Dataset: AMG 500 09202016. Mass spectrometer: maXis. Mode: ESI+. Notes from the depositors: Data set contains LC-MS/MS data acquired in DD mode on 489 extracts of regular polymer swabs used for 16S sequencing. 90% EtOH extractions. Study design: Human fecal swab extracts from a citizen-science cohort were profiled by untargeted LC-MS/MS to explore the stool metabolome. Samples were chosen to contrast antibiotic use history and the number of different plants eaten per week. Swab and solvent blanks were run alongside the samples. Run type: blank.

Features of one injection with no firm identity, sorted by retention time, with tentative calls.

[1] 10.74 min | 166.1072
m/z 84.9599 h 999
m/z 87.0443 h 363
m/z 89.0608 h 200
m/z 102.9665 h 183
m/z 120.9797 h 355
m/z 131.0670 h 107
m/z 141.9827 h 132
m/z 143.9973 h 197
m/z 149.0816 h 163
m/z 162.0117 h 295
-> Tentative composition C6H16NO4+. This spectrum alone may not be enough to confirm it. Much of the strong signal is not assigned to this ion.

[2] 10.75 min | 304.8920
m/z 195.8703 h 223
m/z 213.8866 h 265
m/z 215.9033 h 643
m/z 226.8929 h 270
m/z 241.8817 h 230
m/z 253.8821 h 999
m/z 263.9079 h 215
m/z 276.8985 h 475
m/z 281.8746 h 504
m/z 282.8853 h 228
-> Reads as inorganic or metal-containing ion. A better scan would help confirm this.

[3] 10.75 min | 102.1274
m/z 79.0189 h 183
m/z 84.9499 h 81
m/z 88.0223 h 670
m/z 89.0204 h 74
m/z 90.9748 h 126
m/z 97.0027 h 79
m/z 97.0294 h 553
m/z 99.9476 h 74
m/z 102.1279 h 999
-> Tentative composition C6H16N+. This spectrum alone may not be enough to confirm it. Much of the strong signal is not assigned to this ion.

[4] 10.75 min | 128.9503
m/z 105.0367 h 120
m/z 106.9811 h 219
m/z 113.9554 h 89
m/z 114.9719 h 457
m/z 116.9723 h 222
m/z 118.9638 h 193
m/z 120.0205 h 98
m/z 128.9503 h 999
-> The ion is C2H3Cl2O2+. A better scan would help confirm this. Much of the strong signal is not assigned to this ion.

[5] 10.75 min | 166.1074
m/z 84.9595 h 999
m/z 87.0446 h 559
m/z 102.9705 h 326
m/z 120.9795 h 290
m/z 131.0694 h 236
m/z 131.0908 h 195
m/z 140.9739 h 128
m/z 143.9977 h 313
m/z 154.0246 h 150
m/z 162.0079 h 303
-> Tentative composition C6H16NO4+. This spectrum alone may not be enough to confirm it. Much of the strong signal is not assigned to this ion.

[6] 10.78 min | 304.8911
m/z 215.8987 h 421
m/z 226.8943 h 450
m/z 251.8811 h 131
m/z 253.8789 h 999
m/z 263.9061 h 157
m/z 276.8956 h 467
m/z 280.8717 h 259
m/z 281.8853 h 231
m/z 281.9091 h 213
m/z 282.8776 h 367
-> Reads as inorganic or metal-containing ion. A better scan would help confirm this.

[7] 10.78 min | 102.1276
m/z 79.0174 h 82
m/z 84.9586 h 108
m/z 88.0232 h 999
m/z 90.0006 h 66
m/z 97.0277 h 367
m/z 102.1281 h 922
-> Tentative composition C6H16N+. This spectrum alone may not be enough to confirm it. Much of the strong signal is not assigned to this ion.

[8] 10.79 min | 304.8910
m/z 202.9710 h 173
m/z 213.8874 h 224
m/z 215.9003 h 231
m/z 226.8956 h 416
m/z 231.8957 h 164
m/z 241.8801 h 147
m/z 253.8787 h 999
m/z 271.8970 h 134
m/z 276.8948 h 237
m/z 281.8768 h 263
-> Reads as inorganic or metal-containing ion. A better scan would help confirm this.

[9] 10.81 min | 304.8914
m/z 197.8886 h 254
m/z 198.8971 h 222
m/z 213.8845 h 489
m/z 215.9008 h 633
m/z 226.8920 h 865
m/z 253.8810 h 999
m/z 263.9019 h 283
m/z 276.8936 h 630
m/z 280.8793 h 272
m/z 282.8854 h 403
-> Reads as inorganic or metal-containing ion. A better scan would help confirm this.

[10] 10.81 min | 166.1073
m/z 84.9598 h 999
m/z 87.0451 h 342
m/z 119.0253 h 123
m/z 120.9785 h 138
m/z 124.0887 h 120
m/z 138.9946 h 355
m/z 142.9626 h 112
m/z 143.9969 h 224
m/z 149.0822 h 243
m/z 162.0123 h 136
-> Unassigned.

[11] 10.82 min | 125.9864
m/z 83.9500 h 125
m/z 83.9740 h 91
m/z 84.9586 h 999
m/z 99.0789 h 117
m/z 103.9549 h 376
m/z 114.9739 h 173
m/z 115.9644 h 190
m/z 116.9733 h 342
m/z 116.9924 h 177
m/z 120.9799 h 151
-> Reads as inorganic or metal-containing ion. A better scan would help confirm this.

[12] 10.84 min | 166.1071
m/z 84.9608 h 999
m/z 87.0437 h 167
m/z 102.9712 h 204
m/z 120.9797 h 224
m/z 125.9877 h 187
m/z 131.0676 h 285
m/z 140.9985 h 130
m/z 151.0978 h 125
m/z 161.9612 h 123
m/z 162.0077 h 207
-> Tentative composition C6H16NO4+. This spectrum alone may not be enough to confirm it. Much of the strong signal is not assigned to this ion.

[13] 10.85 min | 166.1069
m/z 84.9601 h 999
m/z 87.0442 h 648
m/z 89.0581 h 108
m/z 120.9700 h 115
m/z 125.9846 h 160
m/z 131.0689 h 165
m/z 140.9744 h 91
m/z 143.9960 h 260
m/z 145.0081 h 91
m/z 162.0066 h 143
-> Tentative composition C6H16NO4+. This spectrum alone may not be enough to confirm it. Much of the strong signal is not assigned to this ion.

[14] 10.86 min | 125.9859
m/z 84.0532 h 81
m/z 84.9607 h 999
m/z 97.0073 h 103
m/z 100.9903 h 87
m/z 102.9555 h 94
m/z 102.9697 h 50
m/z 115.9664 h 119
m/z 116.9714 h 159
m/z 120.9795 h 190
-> Reads as inorganic or metal-containing ion.

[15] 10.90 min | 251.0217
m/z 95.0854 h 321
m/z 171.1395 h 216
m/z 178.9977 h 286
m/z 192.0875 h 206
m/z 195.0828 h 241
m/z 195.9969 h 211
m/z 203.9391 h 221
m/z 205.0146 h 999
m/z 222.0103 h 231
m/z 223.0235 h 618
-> Fragments with one fitting formula: 95.0854 C7H11+.
